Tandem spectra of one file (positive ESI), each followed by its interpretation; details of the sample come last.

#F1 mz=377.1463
57.034 [6] [C3H5O+]
62.039 [5]
64.910 [5]
69.034 [9] [C4H5O+]
72.998 [5]
73.029 [5] [C3H5O2+]
81.033 [7] [C5H5O+]
99.044 [9] [C5H7O2+]
101.999 [5]
137.857 [5]
137.986 [5]
154.803 [6]
216.077 [7] [C11H10N3O2+]
241.955 [8]
243.088 [100] [C12H11N4O2+ from *n1c2nc(=O)[nH]c(=O)c-2nc2cc(C)c(C)cc21]
244.089 [8]
360.181 [6]
377.146 [72] [C17H21N4O6+ precursor]
[M+H]+ of C17H20N4O6, probably Riboflavin, Cc1cc2nc3c(=O)[nH]c(=O)nc-3n(CC(O)C(O)C(O)CO)c2cc1C. Likely class: Pteridines and derivatives. Retention time: 148 s.
Chance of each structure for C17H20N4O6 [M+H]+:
- Riboflavin, Cc1cc2nc3c(=O)[nH]c(=O)nc-3n(CC(O)C(O)C(O)CO)c2cc1C, p=88%
- not listed, p=12%

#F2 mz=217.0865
101.112 [6]
107.049 [57] [C7H7O+]
123.044 [57] [C7H7O2+ (C6H6O lost)]
157.026 [100]
171.081 [14] [C12H11O+ (CH2O2 lost)]
194.943 [6]
199.075 [17] [C13H11O2+ (H2O lost)]
217.086 [25] [C13H13O3+ precursor]
Ion formula probably C13H13O3+. Retention time: 149 s.

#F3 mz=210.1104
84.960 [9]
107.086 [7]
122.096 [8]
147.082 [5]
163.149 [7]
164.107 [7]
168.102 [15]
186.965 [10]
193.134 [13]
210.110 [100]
Ion formula probably C9H17NNaO3+. This ion alone may not settle the call. Retention time: 151 s.

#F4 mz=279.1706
69.070 [11] [C5H9+]
86.097 [100] [C5H12N+]
120.081 [6] [C8H10N+]
176.106 [4]
224.059 [4]
[M+H]+ of C15H22N2O3; a weak lead is H-Ile-Phe, CCC(C)C(N)C(=O)NC(Cc1ccccc1)C(=O)O or something close to it. Likely class: Carboxylic acids and derivatives. Retention time: 151 s.
Chance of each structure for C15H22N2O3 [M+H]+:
- H-Leu-Phe-OH, CC(C)CC(N)C(=O)NC(Cc1ccccc1)C(=O)O, p=30%
- H-Ile-Phe, CCC(C)C(N)C(=O)NC(Cc1ccccc1)C(=O)O, p=6%
- not listed, p=64%

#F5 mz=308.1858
51.076 [4]
55.055 [7] [C4H7+]
85.886 [5]
97.058 [5]
101.059 [9] [C5H9O2+]
190.123 [29] [C12H16NO+]
208.133 [17] [C12H18NO2+]
263.068 [6]
308.186 [100] [C17H26NO4+ precursor]
Ion formula probably C17H26NO4+. Retention time: 152 s.

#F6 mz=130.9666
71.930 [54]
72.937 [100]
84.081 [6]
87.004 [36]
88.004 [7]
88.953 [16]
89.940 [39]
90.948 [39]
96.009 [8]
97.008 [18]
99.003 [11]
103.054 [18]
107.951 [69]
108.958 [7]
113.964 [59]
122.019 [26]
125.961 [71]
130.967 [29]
Reads as iron adduct ion (FeC2H5NO2+). Retention time: 153 s.

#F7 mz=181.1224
57.070 [13] [C4H9+]
79.055 [12] [C6H7+]
81.070 [21] [C6H9+]
83.049 [13] [C5H7O+ (C6H10O lost)]
93.070 [19] [C7H9+ (C4H8O2 lost)]
97.065 [7] [C6H9O+ (C5H8O lost)]
107.086 [15] [C8H11+ (C3H6O2 lost)]
116.972 [7]
121.101 [58] [C9H13+ (C2H4O2 lost)]
123.042 [9]
125.060 [33] [C7H9O2+ (C4H8 lost)]
135.117 [17] [C10H15+ (CH2O2 lost)]
140.068 [7]
145.101 [14] [C11H13+ (2 H2O lost)]
163.112 [100] [C11H15O+ (H2O lost)]
164.071 [11]
176.981 [8]
181.122 [52] [C11H17O2+ precursor]
C11H17O2+; most likely C11H16O2 as [M+H]+. No structure assigned. Retention time: 154 s.
Chance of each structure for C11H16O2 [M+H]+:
- Dihydroactinidiolide, CC1(C)CCCC2(C)OC(=O)C=C12, p=30%
- 4-(4-methylpent-3-enyl)-2,3-dihydropyran-6-one, CC(C)=CCCC1=CC(=O)OCC1, p=5%
- not listed, p=65%

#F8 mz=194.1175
58.066 [16] [C3H8N+]
84.960 [3]
105.070 [2]
107.049 [3] [C7H7O+ (C4H9NO lost)]
107.086 [2]
133.101 [8] [C10H13+ (CH3NO2 lost)]
135.044 [52] [C8H7O2+ (C3H9N lost)]
136.048 [4]
175.112 [2]
194.117 [100] [C11H16NO2+ precursor]
[M]+ of C11H16NO2; best candidate, uncertain: (4-carboxyphenyl)methyl-trimethylazanium, C[N+](C)(C)Cc1ccc(C(=O)O)cc1. Retention time: 154 s.
Chance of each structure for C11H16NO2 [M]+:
- (4-carboxyphenyl)methyl-trimethylazanium, C[N+](C)(C)Cc1ccc(C(=O)O)cc1, p=55%
- (3-carboxyphenyl)methyl-trimethylazanium, C[N+](C)(C)Cc1cccc(C(=O)O)c1, p=6%
- not listed, p=39%

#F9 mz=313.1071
55.067 [4]
67.932 [4]
97.925 [4]
107.049 [100] [C7H7O+]
108.052 [7]
123.044 [22] [C7H7O2+]
145.065 [16] [C10H9O+]
157.065 [7] [C11H9O+]
159.081 [6] [C11H11O+]
203.071 [8] [C12H11O3+]
207.065 [7] [C11H11O4+]
211.073 [5]
247.733 [5]
C18H17O5+; most likely C18H16O5 as [M+H]+. No structure assigned. Retention time: 157 s.

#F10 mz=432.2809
87.044 [8] [C4H7O2+]
89.060 [100] [C4H9O2+ from *CCOCCO]
125.042 [5]
133.086 [69] [C6H13O3+ from *CCOCCOCCO]
177.112 [13] [C8H17O4+ from *CCOCCOCCOCCO]
415.254 [16] [C18H39O10+ (NH3 lost)]
[M+NH4]+ of C18H38O10, probably Nonaethylene glycol, OCCOCCOCCOCCOCCOCCOCCOCCOCCO. Likely class: Organooxygen compounds. Retention time: 157 s.
Chance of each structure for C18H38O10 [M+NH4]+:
- Nonaethylene glycol, OCCOCCOCCOCCOCCOCCOCCOCCOCCO, p=88%
- not listed, p=12%

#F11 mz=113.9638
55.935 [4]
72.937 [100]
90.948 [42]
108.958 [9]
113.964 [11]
Reads as iron adduct ion (FeC2H4NO+). Retention time: 159 s.

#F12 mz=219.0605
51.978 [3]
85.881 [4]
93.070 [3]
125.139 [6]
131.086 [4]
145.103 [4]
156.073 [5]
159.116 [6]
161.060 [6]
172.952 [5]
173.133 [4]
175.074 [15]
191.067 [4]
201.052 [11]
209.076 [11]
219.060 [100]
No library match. No confident formula. Low-mass fragments fit 131.086 C10H11+. Retention time: 159 s.

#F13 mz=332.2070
100.076 [9] [C5H10NO+]
101.060 [13] [C5H9O2+]
112.075 [4]
137.096 [17] [C9H13O+]
172.133 [7] [C9H18NO2+]
236.166 [14]
241.085 [4]
272.186 [100] [C14H26NO4+ (C2H4O2 lost)]
273.188 [7]
332.207 [91] [C16H30NO6+ precursor]
C16H30NO6+; most likely C16H29NO6 as [M+H]+. No structure assigned. Retention time: 160 s.

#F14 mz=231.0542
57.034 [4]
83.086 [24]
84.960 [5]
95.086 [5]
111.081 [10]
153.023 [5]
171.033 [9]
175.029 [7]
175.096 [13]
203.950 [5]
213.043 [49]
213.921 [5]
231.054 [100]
Likely metal adduct ion. This scan alone may not settle the call. Retention time: 160 s.

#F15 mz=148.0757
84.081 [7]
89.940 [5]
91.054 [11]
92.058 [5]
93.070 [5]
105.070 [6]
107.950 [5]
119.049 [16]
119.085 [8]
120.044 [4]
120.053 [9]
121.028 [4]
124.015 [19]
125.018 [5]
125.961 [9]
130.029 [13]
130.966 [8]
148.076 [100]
Ion formula probably C9H10NO+. Retention time: 162 s.

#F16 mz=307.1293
102.951 [2]
140.071 [2] [C7H10NO2+]
178.086 [7] [C10H12NO2+]
202.087 [2] [C12H12NO2+]
205.097 [2] [C11H13N2O2+]
206.082 [2] [C11H12NO3+]
219.113 [3] [C12H15N2O2+ (C3H4O3 lost)]
230.081 [3] [C13H12NO3+ (C2H7NO2 lost)]
232.268 [2]
238.923 [2]
244.096 [2]
247.109 [13] [C13H15N2O3+ (C2H4O2 lost)]
262.106 [2]
265.118 [16] [C13H17N2O4+ (C2H2O lost)]
272.093 [2] [C15H14NO4+ (H2O + NH3 lost)]
289.119 [15] [C15H17N2O4+ (H2O lost)]
307.129 [100] [C15H19N2O5+ precursor]
C15H19N2O5+; most likely C15H18N2O5 as [M+H]+. No structure assigned. Retention time: 162 s.

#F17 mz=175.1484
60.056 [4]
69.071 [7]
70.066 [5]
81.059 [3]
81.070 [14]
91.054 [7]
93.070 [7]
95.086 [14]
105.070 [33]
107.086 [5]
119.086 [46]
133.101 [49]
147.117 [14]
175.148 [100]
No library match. No confident formula. Precursor loses C2H4 to 147.117, C3H6 to 133.101, C4H8 to 119.086. Low-mass fragments fit 147.117 C11H15+, 133.101 C10H13+, 119.086 C9H11+, 107.086 C8H11+, 105.070 C8H9+, 95.086 C7H11+, 93.070 C7H9+, 91.054 C7H7+, 81.070 C6H9+. Retention time: 163 s.

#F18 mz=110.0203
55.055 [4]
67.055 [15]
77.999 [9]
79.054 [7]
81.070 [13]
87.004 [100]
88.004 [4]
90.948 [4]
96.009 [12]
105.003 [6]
Reads as magnesium adduct ion (MgC2H4N3O+). This scan alone may not settle the call. Retention time: 163 s.

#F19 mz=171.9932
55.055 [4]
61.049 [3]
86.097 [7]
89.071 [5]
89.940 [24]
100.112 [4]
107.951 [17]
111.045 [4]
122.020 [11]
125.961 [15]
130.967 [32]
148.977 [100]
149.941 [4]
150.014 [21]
Likely inorganic or metal-containing ion. Retention time: 165 s.

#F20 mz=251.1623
150.127 [4]
193.084 [14] [C9H14NaO3+ (C4H10 lost)]
251.162 [100] [C13H24NaO3+ precursor]
Ion formula probably C13H24NaO3+. This scan alone may not settle the call. Retention time: 170 s.
Chance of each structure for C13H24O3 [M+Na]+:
- menthyl lactate, CC1CCC(C(C)C)C(OC(=O)C(C)O)C1, p=24%
- not listed, p=76%

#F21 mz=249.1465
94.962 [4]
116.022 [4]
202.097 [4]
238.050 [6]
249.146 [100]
Composition C13H22NaO3+; not identified further. This ion alone may not settle the call. Retention time: 171 s.

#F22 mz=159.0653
55.935 [15]
57.034 [100] [C3H5O+]
61.029 [14] [C2H5O2+ (C5H6O2 lost)]
72.937 [5]
88.969 [3]
90.977 [3]
99.044 [4] [C5H7O2+ (C2H4O2 lost)]
113.964 [7]
117.054 [13] [C5H9O3+ (C2H2O lost)]
117.959 [8]
125.961 [7]
128.951 [12]
131.086 [5]
131.974 [6]
135.945 [5]
146.961 [11]
153.956 [6]
159.066 [62] [C7H11O4+ precursor]
Ion formula probably C7H11O4+. Possibly formed in the source. Retention time: 176 s.

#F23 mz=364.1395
64.006 [5]
76.992 [5]
107.050 [7] [C7H7O+]
108.974 [5]
121.001 [5]
221.097 [9] [C16H13O+]
225.091 [22] [C15H13O2+]
249.091 [10] [C17H13O2+]
267.102 [100] [C17H15O3+ (CH7NO4 lost)]
268.104 [15]
283.098 [5] [C17H15O4+ (CH7NO3 lost)]
285.113 [19] [C17H17O4+ (CH5NO3 lost)]
Composition C18H22NO7+; not identified further. This scan alone may not settle the call. Retention time: 180 s.

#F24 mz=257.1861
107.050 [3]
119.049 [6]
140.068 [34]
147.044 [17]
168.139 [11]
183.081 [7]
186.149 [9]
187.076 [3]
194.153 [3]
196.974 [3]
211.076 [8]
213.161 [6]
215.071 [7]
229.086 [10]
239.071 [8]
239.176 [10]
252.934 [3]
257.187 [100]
Ion formula probably C13H25N2O3+. This scan alone may not settle the call. Retention time: 180 s.

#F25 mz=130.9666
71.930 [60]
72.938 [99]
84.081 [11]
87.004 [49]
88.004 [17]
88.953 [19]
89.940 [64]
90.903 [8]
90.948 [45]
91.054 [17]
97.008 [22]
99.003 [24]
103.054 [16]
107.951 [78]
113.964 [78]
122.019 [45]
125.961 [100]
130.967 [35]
Reads as iron adduct ion (FeC2H5NO2+). Retention time: 184 s.

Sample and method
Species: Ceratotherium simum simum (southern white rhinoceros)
Instrument: Q Exactive
Preparation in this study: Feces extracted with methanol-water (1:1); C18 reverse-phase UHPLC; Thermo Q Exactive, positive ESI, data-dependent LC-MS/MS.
Run details: method: C18 reverse phase, positive ESI, Q Exactive; extract: methanol-water (1:1); sex: female; latitude and longitude as deposited: 32.88 N, 117.23 W; health: healthy; setting: zoo; material: feces
Project: SD Zoo - Rhino fecal samples 2019
Tags: Rhino, fecal
